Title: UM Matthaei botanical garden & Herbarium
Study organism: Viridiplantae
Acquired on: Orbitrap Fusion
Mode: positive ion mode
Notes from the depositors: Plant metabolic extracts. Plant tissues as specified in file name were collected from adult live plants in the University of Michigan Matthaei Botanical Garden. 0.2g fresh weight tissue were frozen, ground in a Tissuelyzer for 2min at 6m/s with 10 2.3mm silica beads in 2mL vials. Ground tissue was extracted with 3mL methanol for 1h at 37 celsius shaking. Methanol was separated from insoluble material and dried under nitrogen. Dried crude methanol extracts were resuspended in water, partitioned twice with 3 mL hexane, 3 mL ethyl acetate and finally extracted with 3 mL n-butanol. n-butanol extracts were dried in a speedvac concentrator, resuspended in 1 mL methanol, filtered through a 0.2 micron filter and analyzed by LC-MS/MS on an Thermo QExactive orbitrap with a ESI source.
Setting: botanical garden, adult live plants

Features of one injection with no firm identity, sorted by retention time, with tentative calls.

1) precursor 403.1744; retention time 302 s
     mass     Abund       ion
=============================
 133.1013       999 C10H13+
 191.1431       924 C13H19O+
 137.0962       477 C9H13O+
 109.0288       152 C6H5O2+
 127.0391       135 C6H7O3+
 107.0858       133  C8H11+
 149.1326       109 C11H17+
 173.1326        87 C13H17+
 213.0390        78 C9H9O6+
 135.0804        62 C9H11O+
 121.1015        41  C9H13+
 241.1046        31
 403.1718        31 C22H27O7+ (precursor)
 163.1482        30
  69.0343        24
 121.0651        21
 147.1168        21
Interpretation: C22H27O7+; most likely C22H26O7 as [M+H]+. No structure assigned.

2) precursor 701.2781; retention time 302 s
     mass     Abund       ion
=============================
 669.2531       999 C34H38N4NaO9+ (CH4O lost)
 701.2794       738 C35H42N4NaO10+ (precursor)
 507.1958       724 C22H32N2NaO10+
 166.0830       470 C4H12N3O4+
 486.2004       355 C26H29N3NaO5+
 506.1924       202 C27H28N3O7+
 167.0863       162
 625.2615       154
 539.2214       139
 341.1132       132 C18H17N2O5+
 472.1853       123 C25H27N3NaO5+
 321.1215       122 C17H18N2NaO3+
 342.1168       118 C13H21NNaO8+
 354.1165       117 C14H21NNaO8+
 513.1867        92
 353.1121        88 C17H18N2NaO5+
 138.0883        84
 489.1842        83
 326.1220        82 C13H21NNaO7+
 514.1956        80 C27H29N3NaO6+
 512.1785        79 C27H27N3NaO6+
 468.1909        78
 325.1185        71 C18H17N2O4+
 479.1972        68
 544.2047        64 C28H31N3NaO7+
 466.1922        54 C32H24N3O+
 179.0517        52
 374.1416        49
 386.1414        46
 204.0621        44 C6H10N3O5+
 461.1901        43 C21H30N2NaO8+
 327.1311        41
 373.1396        35
 442.2094        35
 278.0615        34
 609.2321        34
Interpretation: Tentatively Hv-NCC-1, COC(=O)C1C(=O)c2c([nH]c(Cc3[nH]c(C=O)c(C)c3CCO)c2C)C1c1[nH]c(CC2NC(=O)C(C(O)CO)=C2C)c(C)c1CCC(=O)O or a related isomer (C35H42N4O10, [M+Na]+).
Possible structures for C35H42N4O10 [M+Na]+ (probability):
  Hv-NCC-1, COC(=O)C1C(=O)c2c([nH]c(Cc3[nH]c(C=O)c(C)c3CCO)c2C)C1c1[nH]c(CC2NC(=O)C(C(O)CO)=C2C)c(C)c1CCC(=O)O (0.34)
  not listed (0.66)

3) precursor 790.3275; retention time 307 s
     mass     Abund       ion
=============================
 330.1338       999 C18H20NO5+
 164.0707       471 C9H10NO2+
 197.0811       406 C10H13O4+
 314.1388       279 C18H20NO4+
 181.0861       243 C10H13O3+
 167.0704       218 C9H11O3+
 121.0650       189  C8H9O+
 329.1396       140 C19H21O5+
 177.0544       139 C10H9O3+
 179.0704       115 C10H11O3+
 165.0915       101 C10H13O2+
 227.0919        85 C11H15O5+
 101.0602        72 C5H9O2+
 127.0394        70 C6H7O3+
 137.0599        61 C8H9O2+
 145.0495        54 C6H9O4+
  83.0498        51  C5H7O+
 257.0803        50 C15H13O4+
  85.0290        48 C4H5O2+
 301.1441        47 C18H21O4+
 149.0600        42 C9H9O2+
 233.0806        41 C13H13O4+
 574.2287        40 C29H36NO11+
 165.0551        40
 191.0702        39
 245.1024        38
 229.0852        37
 491.1797        31
 155.0707        29
  97.0290        28
 109.0288        28
 195.0657        28
 103.0393        27
 297.1136        27
 510.2124        26
 136.0755        25
Interpretation: C39H52NO16+; most likely C39H51NO16 as [M+H]+. No structure assigned.

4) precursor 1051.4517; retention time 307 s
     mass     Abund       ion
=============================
 159.0918       999 C10H11N2+
 136.0759       734 C8H10NO+
 245.0923       563 C13H13N2O3+
 169.0762       534 C11H9N2+
 273.1236       500 C15H17N2O3+
 401.1815       417
 262.1186       377 C13H16N3O3+
 542.2399       344
 419.1927       293
 384.1555       289 C20H22N3O5+
 318.1446       276 C16H20N3O4+
 570.2350       244
 587.2620       201
 301.1178       197 C16H17N2O4+
 560.2520       194
 371.1715       164
 374.1707       148 C19H24N3O5+
 645.2696       137
 296.1395       137 C17H18N3O2+
 402.1666       135
 288.1347       117 C15H18N3O3+
 181.0972       110 C9H13N2O2+
 588.2450       107
 958.4022       101 C51H56N7O12+ (CH7N3O2 lost)
 356.1607        97 C19H22N3O4+
 245.1292        96 C14H17N2O2+
 516.2261        90
 363.1682        88 C18H19N8O+
 930.4102        79
 601.2402        79
 272.1033        79 C14H14N3O3+
 663.2762        73
 399.1659        71
 526.2312        70
 170.0602        69 C11H8NO+
 667.2903        68
Interpretation: Tentative composition C52H63N10O14+.

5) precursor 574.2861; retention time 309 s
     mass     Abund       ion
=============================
 360.1652       999 C16H26NO8+
 216.1232       787 C10H18NO4+
 574.2800       466 C27H44NO12+ (precursor)
 159.0652       361 C7H11O4+
 123.1170       359  C9H15+
  81.0707        69   C6H9+
 145.0501        57 C6H9O4+
 320.1340        53 C13H22NO8+
 140.0685        41
  99.0446        40 C5H7O2+
 115.0396        36
 386.1802        35
 242.1377        30
 127.0398        30
 525.7279        23
 119.0865        21
  84.0814        21
Interpretation: Tentative composition C27H44NO12+.

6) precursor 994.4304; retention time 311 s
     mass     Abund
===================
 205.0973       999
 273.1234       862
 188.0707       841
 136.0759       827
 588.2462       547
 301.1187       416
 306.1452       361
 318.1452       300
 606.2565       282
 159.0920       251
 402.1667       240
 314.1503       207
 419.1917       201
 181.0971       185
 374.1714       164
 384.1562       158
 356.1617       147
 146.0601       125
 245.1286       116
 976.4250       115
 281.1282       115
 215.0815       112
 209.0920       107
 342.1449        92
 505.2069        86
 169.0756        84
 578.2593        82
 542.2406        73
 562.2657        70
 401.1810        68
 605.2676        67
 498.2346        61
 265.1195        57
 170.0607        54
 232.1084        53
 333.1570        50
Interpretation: Small ions: 159.0920 C10H11N2+, 136.0759 C8H10NO+.

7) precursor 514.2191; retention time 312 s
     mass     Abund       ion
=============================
 464.1821       999 C25H26N3O6+ (CH6O2 lost)
 496.2091       445 C26H30N3O7+ (H2O lost)
 436.1872       389 C24H26N3O5+ (C2H6O3 lost)
 352.2176       251
 295.1081       118 C17H15N2O3+
 359.1252       112 C18H19N2O6+
 478.2002       102
 446.1718        85 C25H24N3O5+ (CH8O3 lost)
 327.1339        78 C18H19N2O4+
 418.1735        77
 351.2157        76
 299.1036        65 C16H15N2O4+
 420.1924        65 C24H26N3O4+ (C2H6O4 lost)
 482.1932        65 C25H28N3O7+ (CH4O lost)
 373.1410        65 C19H21N2O6+
 447.8691        57
 327.0955        55
 144.1231        55
 132.9063        53
Interpretation: Tentative composition C26H32N3O8+.

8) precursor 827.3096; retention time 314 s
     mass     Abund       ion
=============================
 673.2243       999
 827.3106       861 C41H48N4NaO13+ (precursor)
 705.2527       731
 629.2365       332
 706.2571       250
 751.3005       231 C41H43N4O10+ (H5NaO3 lost)
 795.2853       186 C40H44N4NaO12+ (CH4O lost)
 674.2289       174
 661.2603       125
 632.2214        91 C31H35N3NaO10+
 588.2322        65 C30H35N3NaO8+
 630.2424        63
 646.2330        43
 469.0429        37
Interpretation: C41H48N4NaO13+; most likely C41H48N4O13 as [M+Na]+. No structure assigned. This ion alone may not settle the call.
